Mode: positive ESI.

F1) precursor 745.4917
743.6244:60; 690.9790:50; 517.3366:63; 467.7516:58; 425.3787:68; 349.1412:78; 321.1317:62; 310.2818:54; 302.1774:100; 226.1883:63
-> Formula: undetermined. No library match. tR 7.7 min.

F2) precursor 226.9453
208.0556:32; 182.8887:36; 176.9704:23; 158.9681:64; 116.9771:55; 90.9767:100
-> Tentative formulas, best first: C5H5KN2O2PS+, score 0.08. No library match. tR 8.9 min.

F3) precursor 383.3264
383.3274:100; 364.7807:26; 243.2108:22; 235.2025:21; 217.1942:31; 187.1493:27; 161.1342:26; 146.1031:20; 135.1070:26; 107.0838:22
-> Best ion formula, uncertain: C27H43O+. This scan alone may not settle the call. tR 8.1 min.

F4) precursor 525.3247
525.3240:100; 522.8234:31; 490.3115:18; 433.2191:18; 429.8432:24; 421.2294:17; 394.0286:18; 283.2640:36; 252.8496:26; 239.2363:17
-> Formula: undetermined. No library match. tR 7.4 min.

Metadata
Sample origin: Homo sapiens
MS platform: maXis
Clinical group: healthy
Material: facial skin swab
Method: C18 reverse phase, ESI positive, maXis
Extract: ethanol-water 1:1
Study: Shiseido skin samples
Accession: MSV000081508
